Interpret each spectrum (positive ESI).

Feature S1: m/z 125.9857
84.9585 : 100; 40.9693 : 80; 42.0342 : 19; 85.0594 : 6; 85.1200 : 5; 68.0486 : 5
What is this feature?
Reads as inorganic or metal-containing ion. This scan alone may not settle the call. (p = 0.78). Elutes at 734 s.

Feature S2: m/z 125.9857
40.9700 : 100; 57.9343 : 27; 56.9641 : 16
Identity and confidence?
Reads as inorganic or metal-containing ion. (p = 0.80). Elutes at 734 s.

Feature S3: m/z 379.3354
69.0692 : 100 [C5H9+]; 379.3369 : 51 [precursor]; 125.1319 : 43 [C9H17+]; 83.0860 : 22 [C6H11+]; 147.1164 : 22 [C11H15+]; 157.1015 : 19 [C12H13+]; 95.0850 : 16 [C7H11+]; 99.0788 : 15; 253.1938 : 14 [C19H25+]; 233.2286 : 11
What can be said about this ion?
Tentatively Ergosterol, CC(C)C(C)C=CC(C)C1CCC2C3=CC=C4CC(O)CCC4(C)C3CCC21C (C28H44O, [M+H-H2O]+). Class: Steroids and steroid derivatives. (p = 0.55). Elutes at 735 s.
Ranked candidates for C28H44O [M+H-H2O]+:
- Ergosterol, CC(C)C(C)C=CC(C)C1CCC2C3=CC=C4CC(O)CCC4(C)C3CCC21C (0.55)
- something else (0.45)

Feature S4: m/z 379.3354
69.0694 : 100 [C5H9+]; 125.1321 : 22 [C9H17+]; 83.0835 : 14; 145.1002 : 12 [C11H13+]; 273.0236 : 12; 46.0651 : 11; 57.0691 : 11 [C4H9+]; 147.1152 : 10; 263.0773 : 10; 117.0691 : 9 [C9H9+]
Annotation?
[M+H-H2O]+ of C28H44O; a weak lead is Ergosterol, CC(C)C(C)C=CC(C)C1CCC2C3=CC=C4CC(O)CCC4(C)C3CCC21C or something close to it. Class: Steroids and steroid derivatives. (p = 0.57). Elutes at 735 s.
Ranked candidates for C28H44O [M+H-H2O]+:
- Ergosterol, CC(C)C(C)C=CC(C)C1CCC2C3=CC=C4CC(O)CCC4(C)C3CCC21C (0.33)
- ergosta-5,7,24(28)-trien-3beta-ol, C=C(CCC(C)C1CCC2C3=CC=C4CC(O)CCC4(C)C3CCC21C)C(C)C (0.03)
- something else (0.64)

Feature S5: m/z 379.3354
69.0697 : 100 [C5H9+]; 41.0377 : 41 [C3H5+]; 121.1036 : 21; 55.0536 : 21 [C4H7+]; 136.9689 : 21; 183.1153 : 20 [C14H15+]; 149.9959 : 18; 79.0542 : 15 [C6H7+]; 159.1082 : 14; 91.0538 : 12 [C7H7+]
What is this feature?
Ion formula probably C28H43+. (p = 0.84). Elutes at 735 s.
Ranked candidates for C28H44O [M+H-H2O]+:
- Ergosterol, CC(C)C(C)C=CC(C)C1CCC2C3=CC=C4CC(O)CCC4(C)C3CCC21C (0.10)
- ergosta-5,7,24(28)-trien-3beta-ol, C=C(CCC(C)C1CCC2C3=CC=C4CC(O)CCC4(C)C3CCC21C)C(C)C (0.03)
- something else (0.87)

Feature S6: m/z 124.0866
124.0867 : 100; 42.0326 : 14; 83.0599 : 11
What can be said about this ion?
Ion formula C6H10N3+; adduct and structure open. Elutes at 735 s.

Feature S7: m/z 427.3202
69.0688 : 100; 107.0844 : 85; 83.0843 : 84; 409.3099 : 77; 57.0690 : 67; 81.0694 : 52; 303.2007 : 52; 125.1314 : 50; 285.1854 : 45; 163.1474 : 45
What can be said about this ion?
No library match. No formula scored well. Neutral losses: H2O to 409.3099. Low-mass fragments fit 163.1474 C12H19+, 125.1314 C9H17+, 81.0694 C6H9+, 57.0690 C4H9+. Elutes at 736 s.

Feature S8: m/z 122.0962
122.0956 : 100 [precursor]; 79.0539 : 27 [C6H7+ (C2H5N lost)]; 81.0688 : 15 [C6H9+ (C2H3N lost)]; 107.0716 : 11 [C7H9N+•]; 106.0643 : 10 [C7H8N+ (CH4 lost)]; 53.0370 : 8; 77.0371 : 7; 41.0378 : 4 [C3H5+ (C5H7N lost)]; 66.0452 : 4; 94.0633 : 4
Best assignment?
Ion formula C8H12N+; adduct and structure open. This scan alone may not settle the call. (p = 0.98). Elutes at 736 s.

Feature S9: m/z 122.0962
79.0540 : 100 [C6H7+ (C2H5N lost)]; 77.0383 : 69 [C6H5+ (C2H7N lost)]; 53.0374 : 38; 41.0376 : 34 [C3H5+ (C5H7N lost)]; 106.0640 : 31 [C7H8N+ (CH4 lost)]; 94.0640 : 26 [C6H8N+ (C2H4 lost)]; 78.0345 : 23 [C5H4N+ (C3H8 lost)]; 65.0374 : 19 [C5H5+ (C3H7N lost)]; 40.0298 : 16; 42.0331 : 16 [C2H4N+ (C6H8 lost)]
Identity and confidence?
Likely formula C8H11N ([M+H]+, ion C8H12N+). This scan alone may not settle the call. (p = 0.93). Elutes at 736 s.
Ranked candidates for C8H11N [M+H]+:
- 2,4,6-Trimethylpyridine, Cc1cc(C)nc(C)c1 (0.13)
- 2,3,6-trimethylpyridine, Cc1ccc(C)c(C)n1 (0.04)
- something else (0.83)

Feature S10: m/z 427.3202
69.0698 : 100 [C5H9+]; 119.0854 : 24 [C9H11+]; 57.0694 : 19 [C4H9+]; 129.0713 : 16; 147.0796 : 15 [C10H11O+]; 135.1158 : 15 [C10H15+]; 105.0679 : 14; 55.0530 : 14; 107.0843 : 13 [C8H11+]; 81.0697 : 13 [C6H9+]
Identity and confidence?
Likely formula C28H42O3 ([M+H]+, ion C28H43O3+). (p = 0.82). Elutes at 737 s.

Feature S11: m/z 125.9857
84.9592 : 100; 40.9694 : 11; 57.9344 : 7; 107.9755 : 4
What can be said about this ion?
Reads as inorganic or metal-containing ion. (p = 0.65). Elutes at 739 s.

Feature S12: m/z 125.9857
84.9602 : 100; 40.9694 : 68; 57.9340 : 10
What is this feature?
Reads as inorganic or metal-containing ion. This scan alone may not settle the call. (p = 0.78). Elutes at 739 s.

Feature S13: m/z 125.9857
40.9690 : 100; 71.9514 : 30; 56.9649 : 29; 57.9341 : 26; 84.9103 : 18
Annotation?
Reads as inorganic or metal-containing ion. (p = 0.80). Elutes at 739 s.

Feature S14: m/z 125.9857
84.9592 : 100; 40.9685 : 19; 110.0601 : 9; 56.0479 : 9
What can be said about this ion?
Reads as inorganic or metal-containing ion. (p = 0.65). Elutes at 742 s.

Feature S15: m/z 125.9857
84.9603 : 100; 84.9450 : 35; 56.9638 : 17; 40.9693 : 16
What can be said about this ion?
Reads as inorganic or metal-containing ion. (p = 0.65). Elutes at 743 s.

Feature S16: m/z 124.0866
42.0329 : 100 [C2H4N+ (C4H6N2 lost)]; 124.0862 : 91 [precursor]; 83.0597 : 72 [C4H7N2+ (C2H3N lost)]; 66.0328 : 7 [C4H4N+ (C2H6N2 lost)]; 107.0588 : 5
Best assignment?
Ion formula C6H10N3+; adduct and structure open. This scan alone may not settle the call. (p = 0.98). Elutes at 743 s.

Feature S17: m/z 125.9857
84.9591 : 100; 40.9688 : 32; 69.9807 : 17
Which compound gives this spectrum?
Reads as calcium adduct ion (CaC3H4NO2+). (p = 0.75). Elutes at 746 s.

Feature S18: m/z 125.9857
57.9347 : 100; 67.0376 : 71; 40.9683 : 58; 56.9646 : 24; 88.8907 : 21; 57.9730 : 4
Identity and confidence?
Reads as inorganic or metal-containing ion. (p = 0.80). Elutes at 746 s.

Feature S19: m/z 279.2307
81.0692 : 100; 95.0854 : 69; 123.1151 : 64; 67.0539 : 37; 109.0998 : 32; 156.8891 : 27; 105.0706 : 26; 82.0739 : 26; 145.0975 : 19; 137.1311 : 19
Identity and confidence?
Ion formula C18H31O2+; adduct and structure open. This scan alone may not settle the call. Elutes at 746 s.

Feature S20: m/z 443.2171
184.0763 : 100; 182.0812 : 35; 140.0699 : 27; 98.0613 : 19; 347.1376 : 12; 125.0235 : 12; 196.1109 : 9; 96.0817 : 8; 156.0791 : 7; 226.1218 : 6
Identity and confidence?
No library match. No formula scored well. Low-mass fragments fit 125.0235 C6H5O3+. Elutes at 749 s.

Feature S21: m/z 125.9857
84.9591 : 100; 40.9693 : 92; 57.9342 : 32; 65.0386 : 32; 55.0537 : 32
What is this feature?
Reads as inorganic or metal-containing ion. This scan alone may not settle the call. (p = 0.78). Elutes at 749 s.

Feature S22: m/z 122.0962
122.0962 : 100 [precursor]; 79.0536 : 26 [C6H7+ (C2H5N lost)]; 107.0735 : 17 [C7H9N+•]; 106.0647 : 12 [C7H8N+ (CH4 lost)]; 53.0378 : 10 [C4H5+ (C4H7N lost)]; 81.0708 : 6; 94.0647 : 5 [C6H8N+ (C2H4 lost)]; 41.0371 : 4; 54.9362 : 4; 77.0368 : 2
Annotation?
Likely formula C8H11N ([M+H]+, ion C8H12N+). This scan alone may not settle the call. (p = 0.93). Elutes at 752 s.
Ranked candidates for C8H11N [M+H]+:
- 2,4,6-Trimethylpyridine, Cc1cc(C)nc(C)c1 (0.26)
- 2,3,6-trimethylpyridine, Cc1ccc(C)c(C)n1 (0.06)
- 2,3,5-Trimethylpyridine, Cc1cnc(C)c(C)c1 (0.04)
- something else (0.64)

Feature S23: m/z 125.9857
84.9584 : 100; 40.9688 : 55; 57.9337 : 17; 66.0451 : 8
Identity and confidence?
Reads as inorganic or metal-containing ion. This scan alone may not settle the call. (p = 0.78). Elutes at 753 s.

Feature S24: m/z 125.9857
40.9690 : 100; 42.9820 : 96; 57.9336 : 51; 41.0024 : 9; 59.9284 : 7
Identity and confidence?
Reads as inorganic or metal-containing ion. (p = 0.65). Elutes at 753 s.

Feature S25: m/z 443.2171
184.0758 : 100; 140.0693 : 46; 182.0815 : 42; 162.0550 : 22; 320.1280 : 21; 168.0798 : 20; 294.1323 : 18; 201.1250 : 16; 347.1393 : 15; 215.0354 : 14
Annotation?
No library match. No formula scored well. Elutes at 753 s.

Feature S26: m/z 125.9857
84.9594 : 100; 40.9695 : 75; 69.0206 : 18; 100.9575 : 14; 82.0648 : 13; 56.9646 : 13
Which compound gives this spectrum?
Reads as inorganic or metal-containing ion. (p = 0.80). Elutes at 754 s.

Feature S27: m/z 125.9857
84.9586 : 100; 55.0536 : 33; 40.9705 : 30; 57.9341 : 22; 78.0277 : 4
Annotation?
Reads as inorganic or metal-containing ion. This scan alone may not settle the call. (p = 0.78). Elutes at 755 s.

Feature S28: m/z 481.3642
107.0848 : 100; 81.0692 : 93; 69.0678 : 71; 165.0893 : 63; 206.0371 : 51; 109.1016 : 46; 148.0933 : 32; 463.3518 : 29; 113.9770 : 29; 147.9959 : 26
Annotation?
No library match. No formula scored well. Neutral losses: H2O to 463.3518. Low-mass fragments fit 109.1016 C8H13+, 107.0848 C8H11+, 81.0692 C6H9+. Elutes at 757 s.

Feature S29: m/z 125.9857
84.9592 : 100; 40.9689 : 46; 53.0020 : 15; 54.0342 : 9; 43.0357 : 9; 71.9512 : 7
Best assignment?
Reads as inorganic or metal-containing ion. (p = 0.80). Elutes at 758 s.

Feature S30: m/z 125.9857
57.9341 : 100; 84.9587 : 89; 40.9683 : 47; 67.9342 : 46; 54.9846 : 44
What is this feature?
Reads as inorganic or metal-containing ion. This scan alone may not settle the call. (p = 0.78). Elutes at 758 s.

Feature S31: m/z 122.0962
77.0385 : 100 [C6H5+ (C2H7N lost)]; 106.0637 : 98; 79.0537 : 50 [C6H7+ (C2H5N lost)]; 41.0377 : 32 [C3H5+ (C5H7N lost)]; 66.0455 : 30; 107.0740 : 29; 53.0371 : 28; 78.0402 : 24; 78.0323 : 24; 64.0307 : 23 [C5H4+•]
Annotation?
Ion formula C8H12N+; adduct and structure open. Class: Pyridines and derivatives. This scan alone may not settle the call. (p = 0.98). Elutes at 759 s.

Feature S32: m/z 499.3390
445.4075 : 100; 150.0643 : 64; 83.0855 : 58 [C6H11+]; 59.0607 : 53; 378.2521 : 51; 40.9987 : 51 [H2NaO+]; 422.3199 : 44; 177.1611 : 38; 145.1001 : 38 [C11H13+]; 149.0570 : 37 [C7H10NaO2+]
What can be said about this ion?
Ion formula probably C29H48NaO5+. (p = 0.55). Elutes at 772 s.

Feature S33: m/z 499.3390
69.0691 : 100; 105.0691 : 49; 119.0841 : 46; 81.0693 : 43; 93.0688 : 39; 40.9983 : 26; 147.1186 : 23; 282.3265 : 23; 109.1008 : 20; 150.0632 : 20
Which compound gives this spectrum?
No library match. No formula scored well. Low-mass fragments fit 109.1008 C8H13+, 105.0691 C8H9+, 93.0688 C7H9+, 81.0693 C6H9+, 69.0691 C5H9+. Elutes at 772 s.

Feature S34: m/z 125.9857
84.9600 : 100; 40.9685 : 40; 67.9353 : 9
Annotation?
Reads as inorganic or metal-containing ion. (p = 0.65). Elutes at 772 s.

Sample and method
Source: Aspergillus section Flavi
Mass spectrometer: Agilent Quadrupole Time-of-Flight LC/MS
Study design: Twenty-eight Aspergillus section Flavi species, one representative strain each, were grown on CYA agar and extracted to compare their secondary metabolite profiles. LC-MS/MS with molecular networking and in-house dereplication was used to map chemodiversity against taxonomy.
Material: agar culture plugs
Extract: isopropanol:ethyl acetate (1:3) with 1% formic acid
Medium: Czapek yeast agar (CYA)
Time: 7 days
Study: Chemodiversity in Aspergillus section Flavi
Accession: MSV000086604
